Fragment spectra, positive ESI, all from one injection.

{"spectrum_id": "F1", "precursor_mz": 360.1802, "productMz": [163.0747,164.0806,105.0311,77.0390,197.9591,301.0303,120.0665,260.8910,288.1980,145.1211,333.9145,273.0617,85.8628,179.0541,221.9367,146.9914,149.0701,111.1184], "ab": [100.0,23.4,12.6,4.7,4.7,4.5,4.2,3.9,3.9,3.7,3.7,3.6,3.2,3.2,3.2,2.9,2.9,2.7], "annotation": ["C10H11O2+ (loss of C10H15NO3)","","","C6H5+","","","","","","","","","","","","","",""]}
Annotation: [M+NH4]+ of C20H22O5; probably Di(propylene glycol) dibenzoate, CC(COCC(C)OC(=O)c1ccccc1)OC(=O)c1ccccc1 or a near isomer. Class: Benzene and substituted derivatives. This scan alone may not settle the call. Eluted at 39 s.
Chance of each structure for C20H22O5 [M+NH4]+: Di(propylene glycol) dibenzoate, CC(COCC(C)OC(=O)c1ccccc1)OC(=O)c1ccccc1 (46%) | 2-(2-benzoyloxypropoxy)propyl benzoate, CC(COC(=O)c1ccccc1)OCC(C)OC(=O)c1ccccc1 (19%) | 2-(1-benzoyloxypropan-2-yloxy)propyl benzoate, CC(COC(=O)c1ccccc1)OC(C)COC(=O)c1ccccc1 (9%) | 3-(3-benzoyloxypropoxy)propyl benzoate, O=C(OCCCOCCCOC(=O)c1ccccc1)c1ccccc1 (8%) | none of these (18%)

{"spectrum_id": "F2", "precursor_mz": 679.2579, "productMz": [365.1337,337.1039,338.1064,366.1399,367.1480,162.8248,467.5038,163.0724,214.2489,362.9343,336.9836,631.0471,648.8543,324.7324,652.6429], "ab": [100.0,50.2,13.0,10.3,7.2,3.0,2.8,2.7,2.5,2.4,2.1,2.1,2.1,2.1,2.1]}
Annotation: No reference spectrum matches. Formula candidates: C31H44NaO15+, score 0.16. Eluted at 84 s.

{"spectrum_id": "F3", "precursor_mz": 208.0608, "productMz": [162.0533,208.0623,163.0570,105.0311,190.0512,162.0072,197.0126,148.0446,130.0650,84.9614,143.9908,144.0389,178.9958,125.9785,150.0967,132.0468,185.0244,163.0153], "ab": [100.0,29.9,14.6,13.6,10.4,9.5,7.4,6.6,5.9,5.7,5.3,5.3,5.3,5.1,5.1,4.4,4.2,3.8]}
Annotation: Composition C10H10NO4+; not identified further. This scan alone may not settle the call. Eluted at 88 s.

{"spectrum_id": "F4", "precursor_mz": 208.0595, "productMz": [162.0555,105.0334,208.0619,190.0510,197.0119,134.0596,191.0488,195.0566,204.0533,106.0355,184.0455,160.9693,163.0633,177.0554,185.9694,99.0437,158.0059,162.0092], "ab": [100.0,51.4,30.1,29.4,11.9,10.7,8.8,6.9,6.9,6.4,6.0,5.8,5.0,4.1,4.1,4.0,4.0,4.0], "annotation": ["C9H8NO2+ (loss of CH2O2)","C7H5O+ (loss of C3H5NO3)","C10H10NO4+ precursor","C10H8NO3+ (loss of H2O)","","C8H8NO+ (loss of C2H2O3)","","","","","","","","","","","",""]}
Annotation: C10H10NO4+; most likely C10H9NO4 as [M+H]+. No structure assigned. This scan alone may not settle the call. Eluted at 88 s.

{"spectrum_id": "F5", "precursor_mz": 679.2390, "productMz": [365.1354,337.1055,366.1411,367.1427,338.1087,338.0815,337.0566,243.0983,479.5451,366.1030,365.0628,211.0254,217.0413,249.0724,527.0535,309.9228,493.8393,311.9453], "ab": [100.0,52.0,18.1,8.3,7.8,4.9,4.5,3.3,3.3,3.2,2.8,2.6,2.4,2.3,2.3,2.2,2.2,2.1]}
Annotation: Ion formula probably C35H35N8O5S+. This scan alone may not settle the call. Eluted at 94 s.
Chance of each structure for C35H34N8O5S [M+H]+: [C-]#[N+]C(=Cc1cc2c(s1)-c1ccc(N(C)CCOC(=O)NCc3ccc(COc4nc(N)nc5nc[nH]c45)cc3)cc1C2(C)C)C(=O)OC (13%) | COC(=O)C(C#N)=Cc1cc2c(s1)-c1ccc(N(C)CCOC(=O)NCc3ccc(COc4nc(N)nc5nc[nH]c45)cc3)cc1C2(C)C (8%) | none of these (79%)

{"spectrum_id": "F6", "precursor_mz": 208.0611, "productMz": [162.0547,190.0482,105.0331,208.0603,148.0349,196.9845,119.0010,150.0496,191.0961,86.0970,121.0647,179.0044,163.0537,134.0594,119.0247,112.9889], "ab": [100.0,34.8,24.4,23.7,6.7,5.9,4.6,4.6,4.6,4.4,4.3,4.3,4.1,3.7,3.5,3.0], "annotation": ["C9H8NO2+ (loss of CH2O2)","","C7H5O+ (loss of C3H5NO3)","C10H10NO4+ precursor","","","","","","","C8H9O+ (loss of C2HNO3)","","","","",""]}
Annotation: C10H10NO4+; most likely C10H9NO4 as [M+H]+. No structure assigned. This scan alone may not settle the call. Eluted at 95 s.

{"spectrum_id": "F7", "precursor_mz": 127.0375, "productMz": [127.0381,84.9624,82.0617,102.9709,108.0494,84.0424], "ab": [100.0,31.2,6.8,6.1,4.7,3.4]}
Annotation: Reads as inorganic or metal-containing ion. This scan alone may not settle the call. Eluted at 95 s.

{"spectrum_id": "F8", "precursor_mz": 679.2410, "productMz": [365.1335,337.1047,366.1372,338.1057,339.1057,365.1827,350.0622,227.1093,391.1021,622.0358,421.8542,543.8594,399.0264,504.8321,646.0644,105.0340,401.1783,500.4577], "ab": [100.0,56.2,29.6,6.2,5.8,4.6,4.4,4.2,4.1,3.6,3.3,3.2,3.0,3.0,3.0,2.9,2.9,2.9], "annotation": ["","","","","C20H19O3S+","","","","","","","","","","","","",""]}
Annotation: Ion formula probably C35H35N8O5S+. This scan alone may not settle the call. Eluted at 98 s.
Chance of each structure for C35H34N8O5S [M+H]+: [C-]#[N+]C(=Cc1cc2c(s1)-c1ccc(N(C)CCOC(=O)NCc3ccc(COc4nc(N)nc5nc[nH]c45)cc3)cc1C2(C)C)C(=O)OC (15%) | COC(=O)C(C#N)=Cc1cc2c(s1)-c1ccc(N(C)CCOC(=O)NCc3ccc(COc4nc(N)nc5nc[nH]c45)cc3)cc1C2(C)C (9%) | none of these (76%)

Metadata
Organism: Homo sapiens
Instrument: impact
Study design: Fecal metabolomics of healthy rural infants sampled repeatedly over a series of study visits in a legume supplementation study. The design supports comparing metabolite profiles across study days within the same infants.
Run details: clinical group: healthy; material: feces; method: C18 reverse phase, ESI positive, Maxis Impact HD; extract: ethanol-water (9:1); time: day 18
Project: Malawi Legume Study
Accession: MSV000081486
